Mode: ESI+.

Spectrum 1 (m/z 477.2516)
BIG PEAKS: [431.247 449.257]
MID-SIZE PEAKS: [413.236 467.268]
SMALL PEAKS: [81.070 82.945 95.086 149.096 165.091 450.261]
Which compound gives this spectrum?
Neutral losses: CO to 449.257, CH2O2 to 431.247, CH2O2 + H2O to 413.236. Formula candidates: C25H38N2O5P+ 0.51; C32H33N2O2+ 0.10. The first would be C25H37N2O5P as [M+H]+. If C25H38N2O5P+: fragments: 449.257 C24H38N2O4P+, 431.247 C24H36N2O3P+, 165.091 C10H13O2+, 149.096 C10H13O+, 95.086 C7H11+, 81.070 C6H9+. RT 5.7 min.

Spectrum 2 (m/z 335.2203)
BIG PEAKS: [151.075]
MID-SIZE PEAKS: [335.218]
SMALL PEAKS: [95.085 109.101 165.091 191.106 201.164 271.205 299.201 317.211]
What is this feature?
Tentatively 7'-Carboxy-gamma-chromanol, Cc1c(O)cc2c(c1C)OC(C)(CCCC(C)CCC(=O)O)CC2 (C20H30O4, [M+H]+). (p = 0.52). RT 5.8 min.
Ranked candidates for C20H30O4 [M+H]+: 7'-Carboxy-gamma-chromanol, Cc1c(O)cc2c(c1C)OC(C)(CCCC(C)CCC(=O)O)CC2 (0.52); CC(=O)C(C)CCCC(C)(O)CCC1=C(C)C(=O)C(C)=C(C)C1=O (0.03); other (0.45)
Fragment ions: 95.085 C7H11+; 109.101 C8H13+; 151.075 C9H11O2+; 165.091 C10H13O2+; 191.106 C12H15O2+; 201.164 C15H21+; 271.205 C19H27O+ (CH2O2 + H2O lost); 299.201 C20H27O2+ (2 H2O lost); 317.211 C20H29O3+ (H2O lost); 335.218 precursor

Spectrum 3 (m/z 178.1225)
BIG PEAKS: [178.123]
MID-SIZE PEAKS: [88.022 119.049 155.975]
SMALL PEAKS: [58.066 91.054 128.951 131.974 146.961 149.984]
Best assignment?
Ion formula C11H16NO+; adduct and structure open. RT 5.9 min.

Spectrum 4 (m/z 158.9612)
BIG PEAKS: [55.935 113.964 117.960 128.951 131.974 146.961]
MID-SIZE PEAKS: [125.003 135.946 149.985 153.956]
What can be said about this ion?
Reads as inorganic or metal-containing ion. (p = 0.80). RT 5.9 min.

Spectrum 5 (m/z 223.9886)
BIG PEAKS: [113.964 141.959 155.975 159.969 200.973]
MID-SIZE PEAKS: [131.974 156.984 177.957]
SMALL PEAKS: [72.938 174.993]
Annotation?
Reads as inorganic or metal-containing ion. (p = 0.80). RT 5.4 min.

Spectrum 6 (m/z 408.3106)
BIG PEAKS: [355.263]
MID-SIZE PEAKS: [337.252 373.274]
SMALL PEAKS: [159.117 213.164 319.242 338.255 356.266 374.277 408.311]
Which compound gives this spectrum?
Tentatively 7alpha-hydroxy-3-oxo-5beta-cholan-24-oate, CC(CCC(=O)O)C1CCC2C3C(O)CC4CC(=O)CCC4(C)C3CCC12C or a related isomer (C24H38O4, [M+NH4]+). (p = 0.68). RT 5.7 min.
Ranked candidates for C24H38O4 [M+NH4]+: Apocholic acid, CC(CCC(=O)O)C1CCC2=C3CCC4CC(O)CCC4(C)C3CC(O)C21C (0.30); 7alpha-hydroxy-3-oxo-5beta-cholan-24-oate, CC(CCC(=O)O)C1CCC2C3C(O)CC4CC(=O)CCC4(C)C3CCC12C (0.12); other (0.58)
Fragment ions: 159.117 C12H15+; 213.164 C16H21+; 319.242 C24H31+ (H11NO4 lost); 337.252 C24H33O+ (H9NO3 lost); 355.263 C24H35O2+ (2 H2O + NH3 lost); 373.274 C24H37O3+ (H2O + NH3 lost); 408.311 precursor

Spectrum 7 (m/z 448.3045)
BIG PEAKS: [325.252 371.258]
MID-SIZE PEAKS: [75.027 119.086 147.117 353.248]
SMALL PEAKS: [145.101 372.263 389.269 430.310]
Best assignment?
Ion C26H42NO5+, likely [M+NH4]+ of C26H38O5; structure open. (p = 0.86). RT 5.5 min.
Fragment ions: 119.086 C9H11+; 145.101 C11H13+; 147.117 C11H15+; 325.252 C23H33O+; 353.248 C24H33O2+ (C2H9NO3 lost); 371.258 C24H35O3+ (C2H7NO2 lost); 389.269 C24H37O4+ (C2H5NO lost)

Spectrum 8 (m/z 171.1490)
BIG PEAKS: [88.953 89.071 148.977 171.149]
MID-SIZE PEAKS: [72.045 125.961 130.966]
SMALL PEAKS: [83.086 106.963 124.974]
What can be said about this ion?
Ion C9H19N2O+, likely [M+H]+ of C9H18N2O; structure open. RT 5.3 min.

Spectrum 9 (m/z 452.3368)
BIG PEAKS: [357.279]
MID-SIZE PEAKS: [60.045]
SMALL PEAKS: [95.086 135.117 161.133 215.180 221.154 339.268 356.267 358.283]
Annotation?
Tentatively CC(=O)OC1CCC2(C)C(CCC3C2CC(O)C2(C)C(C(C)CCC(=O)O)CCC32)C1 or a related isomer (C26H42O5, [M+NH4]+). Likely class: Steroids and steroid derivatives. (p = 0.51). RT 5.7 min.
Ranked candidates for C26H42O5 [M+NH4]+: CC(=O)OC1CC2CC(O)CCC2(C)C2CCC3(C)C(C(C)CCC(=O)O)CCC3C12 (0.11); CC(=O)OC1CCC2(C)C(CCC3C2CC(O)C2(C)C(C(C)CCC(=O)O)CCC32)C1 (0.10); CC(=O)OC1CCC2(C)C(C1)CC(O)C1C2CCC2(C)C(C(C)CCC(=O)O)CCC12 (0.09); CC(=O)OC1CC2C(CCC3CC(O)CCC32C)C2CCC(C(C)CCC(=O)O)C12C (0.05); other (0.65)
Fragment ions: 95.086 C7H11+; 135.117 C10H15+; 161.133 C12H17+; 215.180 C16H23+; 221.154 C14H21O2+; 339.268 C24H35O+; 357.279 C24H37O2+ (C2H9NO3 lost)

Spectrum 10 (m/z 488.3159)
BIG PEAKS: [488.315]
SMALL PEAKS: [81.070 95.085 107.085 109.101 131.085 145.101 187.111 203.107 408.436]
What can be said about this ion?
Ion formula probably C32H42NO3+. A better scan would help confirm this. (p = 0.69). RT 5.6 min.
Fragment ions: 81.070 C6H9+; 95.085 C7H11+; 107.085 C8H11+; 109.101 C8H13+; 131.085 C10H11+; 145.101 C11H13+; 187.111 C13H15O+; 203.107 C13H15O2+; 488.315 precursor

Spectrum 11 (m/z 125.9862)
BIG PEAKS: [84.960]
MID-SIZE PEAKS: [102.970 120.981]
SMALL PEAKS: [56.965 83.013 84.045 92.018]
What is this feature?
Probably not a sample metabolite as such: calcium adduct ion, CaC3H4NO2+. (p = 0.65). RT 5.6 min.

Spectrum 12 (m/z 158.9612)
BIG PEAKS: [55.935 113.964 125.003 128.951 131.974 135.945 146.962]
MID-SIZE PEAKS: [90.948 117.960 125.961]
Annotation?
Reads as inorganic or metal-containing ion. (p = 0.80). RT 5.4 min.

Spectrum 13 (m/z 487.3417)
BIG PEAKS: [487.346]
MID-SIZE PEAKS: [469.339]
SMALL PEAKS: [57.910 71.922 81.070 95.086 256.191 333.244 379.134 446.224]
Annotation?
Low-mass fragments fit 95.086 C7H11+, 81.070 C6H9+. RT 5.6 min.

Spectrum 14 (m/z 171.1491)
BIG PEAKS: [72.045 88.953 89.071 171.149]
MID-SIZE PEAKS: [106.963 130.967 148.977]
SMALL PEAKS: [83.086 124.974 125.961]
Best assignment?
Ion C9H19N2O+, likely [M+H]+ of C9H18N2O; structure open. RT 5.9 min.

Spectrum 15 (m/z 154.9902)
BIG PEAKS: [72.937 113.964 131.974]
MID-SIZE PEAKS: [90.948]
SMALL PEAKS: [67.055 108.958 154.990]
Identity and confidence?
Reads as inorganic or metal-containing ion. (p = 0.80). RT 5.7 min.

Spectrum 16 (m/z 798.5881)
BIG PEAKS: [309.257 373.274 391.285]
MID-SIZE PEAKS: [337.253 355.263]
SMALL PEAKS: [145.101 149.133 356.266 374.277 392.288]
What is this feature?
Tentatively 12-Ketolithocholic acid, CC(CCC(=O)O)C1CCC2C3CCC4CC(O)CCC4(C)C3CC(=O)C12C (C24H38O4, [2M+NH4]+). Likely class: Steroids and steroid derivatives. This ion alone may not settle the call. (p = 0.53). RT 5.4 min.
Fragment ions: 145.101 C11H13+; 149.133 C11H17+; 309.257 C23H33+; 337.253 C24H33O+; 355.263 C24H35O2+; 373.274 C24H37O3+; 391.285 C24H39O4+

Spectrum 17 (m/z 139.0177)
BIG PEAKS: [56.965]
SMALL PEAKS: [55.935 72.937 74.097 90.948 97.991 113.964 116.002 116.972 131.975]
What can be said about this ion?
Reads as inorganic or metal-containing ion. (p = 0.80). RT 5.9 min.

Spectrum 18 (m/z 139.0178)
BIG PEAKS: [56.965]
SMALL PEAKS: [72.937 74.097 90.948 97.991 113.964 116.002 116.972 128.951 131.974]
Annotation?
Reads as inorganic or metal-containing ion. (p = 0.80). RT 5.4 min.

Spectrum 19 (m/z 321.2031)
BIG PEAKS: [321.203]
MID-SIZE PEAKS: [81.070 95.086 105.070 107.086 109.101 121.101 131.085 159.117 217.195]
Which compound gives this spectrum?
Ion formula probably C17H30NaO4+. This ion alone may not settle the call. (p = 0.74). RT 5.7 min.
Fragment ions: 81.070 C6H9+; 95.086 C7H11+; 105.070 C8H9+; 107.086 C8H11+; 109.101 C8H13+; 121.101 C9H13+; 131.085 C10H11+; 159.117 C12H15+; 217.195 C16H25+; 321.203 precursor

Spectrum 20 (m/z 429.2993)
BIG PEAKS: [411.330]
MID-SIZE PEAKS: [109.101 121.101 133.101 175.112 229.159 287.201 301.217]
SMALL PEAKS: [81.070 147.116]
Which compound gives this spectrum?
Ion formula probably C27H41O4+. (p = 0.53). RT 5.4 min.
Fragment ions: 81.070 C6H9+; 109.101 C8H13+; 121.101 C9H13+; 133.101 C10H13+; 147.116 C11H15+; 175.112 C12H15O+; 229.159 C16H21O+; 287.201 C19H27O2+; 301.217 C20H29O2+

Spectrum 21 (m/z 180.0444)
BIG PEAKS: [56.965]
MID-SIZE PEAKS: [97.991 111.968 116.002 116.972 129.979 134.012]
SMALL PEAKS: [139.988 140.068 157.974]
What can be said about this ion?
Probably not a sample metabolite as such: calcium adduct ion, CaC6H10N3O+. (p = 0.52). RT 5.6 min.

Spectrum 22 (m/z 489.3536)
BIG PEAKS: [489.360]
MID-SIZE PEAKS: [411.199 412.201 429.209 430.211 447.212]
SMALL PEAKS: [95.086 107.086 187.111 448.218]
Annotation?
Low-mass fragments fit 107.086 C8H11+, 95.086 C7H11+. RT 5.4 min.

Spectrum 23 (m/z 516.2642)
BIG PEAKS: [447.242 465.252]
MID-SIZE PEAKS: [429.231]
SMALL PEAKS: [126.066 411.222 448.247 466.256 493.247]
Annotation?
Formula candidates: C25H42NO8S+ 0.10. RT 5.4 min.

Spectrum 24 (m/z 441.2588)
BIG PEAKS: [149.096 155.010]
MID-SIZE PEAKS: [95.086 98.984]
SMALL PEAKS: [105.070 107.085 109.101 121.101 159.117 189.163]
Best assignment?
A weak lead: LPG O-14:1, C20H41O8P, [M+H]+. A better scan would help confirm this. (p = 0.62). RT 5.9 min.
Fragment ions: 95.086 C7H11+; 98.984 H4O4P+; 105.070 C8H9+; 107.085 C8H11+; 109.101 C8H13+; 121.101 C9H13+; 149.096 C10H13O+; 155.010 C3H8O5P+; 159.117 C12H15+; 189.163 C14H21+

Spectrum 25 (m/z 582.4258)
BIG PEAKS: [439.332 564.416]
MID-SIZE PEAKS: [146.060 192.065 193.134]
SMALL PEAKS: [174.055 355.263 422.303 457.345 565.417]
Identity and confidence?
Ion formula probably C35H56N3O4+. (p = 0.51). RT 5.8 min.
Fragment ions: 146.060 C9H8NO+; 174.055 C10H8NO2+; 192.065 C10H10NO3+; 193.134 C11H17N2O+; 355.263 C24H35O2+; 422.303 C23H40N3O4+; 439.332 C28H43N2O2+; 457.345 C33H45O+; 564.416 C35H54N3O3+ (H2O lost)

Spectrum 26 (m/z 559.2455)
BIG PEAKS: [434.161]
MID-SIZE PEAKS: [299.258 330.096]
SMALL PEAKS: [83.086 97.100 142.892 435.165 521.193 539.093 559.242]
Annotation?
Low-mass fragments fit 97.100 C7H13+, 83.086 C6H11+. RT 5.7 min.

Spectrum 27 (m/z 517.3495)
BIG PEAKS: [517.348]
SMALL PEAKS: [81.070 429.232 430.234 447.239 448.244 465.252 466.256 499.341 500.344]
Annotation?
Ion formula probably C29H50NaO6+. A better scan would help confirm this. RT 5.5 min.

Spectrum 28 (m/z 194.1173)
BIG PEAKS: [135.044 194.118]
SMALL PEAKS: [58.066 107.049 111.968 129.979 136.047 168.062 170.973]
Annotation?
Tentatively (4-carboxyphenyl)methyl-trimethylazanium, C[N+](C)(C)Cc1ccc(C(=O)O)cc1 (C11H16NO2, [M]+). (p = 0.58). RT 5.8 min.
Ranked candidates for C11H16NO2 [M]+: (4-carboxyphenyl)methyl-trimethylazanium, C[N+](C)(C)Cc1ccc(C(=O)O)cc1 (0.58); (3-carboxyphenyl)methyl-trimethylazanium, C[N+](C)(C)Cc1cccc(C(=O)O)c1 (0.06); other (0.36)
Fragment ions: 58.066 C3H8N+; 107.049 C7H7O+ (C4H9NO lost); 135.044 C8H7O2+ (C3H9N lost); 194.118 precursor

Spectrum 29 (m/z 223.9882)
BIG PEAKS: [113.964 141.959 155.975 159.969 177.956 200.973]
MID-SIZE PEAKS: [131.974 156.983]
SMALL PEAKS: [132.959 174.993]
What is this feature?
Reads as inorganic or metal-containing ion. (p = 0.80). RT 5.9 min.

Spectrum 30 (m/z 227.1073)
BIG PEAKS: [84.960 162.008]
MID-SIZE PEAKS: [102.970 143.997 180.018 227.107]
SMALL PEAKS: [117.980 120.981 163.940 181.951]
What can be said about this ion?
Ion formula probably C15H15O2+. A better scan would help confirm this. Much of the strong signal is not assigned to this ion. RT 5.6 min.

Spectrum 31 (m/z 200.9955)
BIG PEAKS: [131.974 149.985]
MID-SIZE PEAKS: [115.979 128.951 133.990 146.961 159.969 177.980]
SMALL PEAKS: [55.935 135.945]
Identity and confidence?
Reads as inorganic or metal-containing ion. (p = 0.80). RT 5.5 min.

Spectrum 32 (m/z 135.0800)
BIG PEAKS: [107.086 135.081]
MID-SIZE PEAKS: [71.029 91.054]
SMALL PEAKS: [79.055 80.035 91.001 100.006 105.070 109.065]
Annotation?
Ion C9H11O+, likely [M+H]+ of C9H10O; structure open. A better scan would help confirm this. (p = 0.91). RT 5.5 min.
Ranked candidates for C9H10O [M+H]+: 2,4-Dimethylbenzaldehyde, Cc1ccc(C=O)c(C)c1 (0.20); 3,4-Dimethylbenzaldehyde, Cc1ccc(C=O)cc1C (0.08); 3,5-Dimethylbenzaldehyde, Cc1cc(C)cc(C=O)c1 (0.04); 2,3-Dimethylbenzaldehyde, Cc1cccc(C=O)c1C (0.03); other (0.65)
Fragment ions: 79.055 C6H7+ (C3H4O lost); 91.054 C7H7+ (C2H4O lost); 105.070 C8H9+ (CH2O lost); 107.086 C8H11+ (CO lost); 109.065 C7H9O+ (C2H2 lost); 135.081 precursor

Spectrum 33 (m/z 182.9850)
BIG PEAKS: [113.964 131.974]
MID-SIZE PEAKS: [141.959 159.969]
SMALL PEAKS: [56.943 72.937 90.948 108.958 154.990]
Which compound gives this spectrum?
Reads as inorganic or metal-containing ion. (p = 0.80). RT 5.5 min.

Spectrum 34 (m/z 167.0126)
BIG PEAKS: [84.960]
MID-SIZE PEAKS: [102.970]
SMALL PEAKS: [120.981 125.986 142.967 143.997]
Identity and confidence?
Reads as inorganic or metal-containing ion. (p = 0.80). RT 5.7 min.

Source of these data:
Species: Rattus norvegicus
Instrument: maXis
Study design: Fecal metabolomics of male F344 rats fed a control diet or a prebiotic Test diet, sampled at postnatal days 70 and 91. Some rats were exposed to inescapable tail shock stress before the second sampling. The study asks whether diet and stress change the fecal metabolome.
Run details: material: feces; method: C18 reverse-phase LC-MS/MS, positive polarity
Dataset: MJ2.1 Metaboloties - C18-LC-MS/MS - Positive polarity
